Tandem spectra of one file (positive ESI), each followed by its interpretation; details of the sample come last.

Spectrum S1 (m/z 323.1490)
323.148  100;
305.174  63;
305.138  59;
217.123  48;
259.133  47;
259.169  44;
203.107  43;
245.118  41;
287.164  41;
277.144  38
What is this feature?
C17H23O6+; most likely C17H22O6 as [M+H]+. No structure assigned. Confidence 0.87. Eluted at 427 s.
Peak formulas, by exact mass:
323.148 C17H23O6+ precursor
305.138 C17H21O5+ loss of H2O
277.144 C16H21O4+ loss of CH2O2
259.133 C16H19O3+ loss of CH2O2 + H2O
245.118 C15H17O3+ loss of C2H6O3
217.123 C14H17O2+
203.107 C13H15O2+

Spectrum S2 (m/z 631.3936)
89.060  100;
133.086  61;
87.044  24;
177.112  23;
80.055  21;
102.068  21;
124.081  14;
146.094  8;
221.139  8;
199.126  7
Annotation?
C29H59O14+; most likely C29H58O14 as [M+H]+. No structure assigned. Confidence 0.85. Eluted at 434 s.
Peak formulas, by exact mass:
221.139 C10H21O5+
177.112 C8H17O4+
133.086 C6H13O3+
89.060 C4H9O2+
87.044 C4H7O2+

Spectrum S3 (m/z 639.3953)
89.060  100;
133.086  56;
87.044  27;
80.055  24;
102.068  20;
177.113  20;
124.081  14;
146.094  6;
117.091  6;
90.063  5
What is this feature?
By mass alone: 133.086 C6H13O3+, 117.091 C6H13O2+, 89.060 C4H9O2+, 87.044 C4H7O2+. Eluted at 435 s.

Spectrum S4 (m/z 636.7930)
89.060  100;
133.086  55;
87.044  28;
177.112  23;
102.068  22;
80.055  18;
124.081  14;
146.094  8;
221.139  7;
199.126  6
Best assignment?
By mass alone: 133.086 C6H13O3+, 89.060 C4H9O2+, 87.044 C4H7O2+. Eluted at 436 s.

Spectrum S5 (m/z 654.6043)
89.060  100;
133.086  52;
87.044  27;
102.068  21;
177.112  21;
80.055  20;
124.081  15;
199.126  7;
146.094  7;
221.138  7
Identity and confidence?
By mass alone: 133.086 C6H13O3+, 89.060 C4H9O2+, 87.044 C4H7O2+. Eluted at 438 s.

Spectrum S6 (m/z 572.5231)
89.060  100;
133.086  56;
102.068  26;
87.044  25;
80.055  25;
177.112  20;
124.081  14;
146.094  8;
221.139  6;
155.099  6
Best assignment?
By mass alone: 133.086 C6H13O3+, 89.060 C4H9O2+, 87.044 C4H7O2+. Eluted at 440 s.

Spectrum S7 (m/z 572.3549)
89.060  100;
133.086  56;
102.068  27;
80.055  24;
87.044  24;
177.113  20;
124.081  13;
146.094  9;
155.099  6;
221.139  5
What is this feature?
By mass alone: 133.086 C6H13O3+, 89.060 C4H9O2+, 87.044 C4H7O2+. Eluted at 440 s.

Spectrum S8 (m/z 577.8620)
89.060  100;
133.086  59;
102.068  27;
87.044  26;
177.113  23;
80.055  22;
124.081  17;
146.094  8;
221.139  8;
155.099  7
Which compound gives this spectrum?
By mass alone: 133.086 C6H13O3+, 89.060 C4H9O2+, 87.044 C4H7O2+. Eluted at 441 s.

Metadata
Source given for the study: environmental samples
Instrument: Q-Exactive
Preparation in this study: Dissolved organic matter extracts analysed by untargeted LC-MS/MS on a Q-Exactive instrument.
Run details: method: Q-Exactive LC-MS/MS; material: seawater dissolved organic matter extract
Dataset: DOM Scripps Pier - 02162016
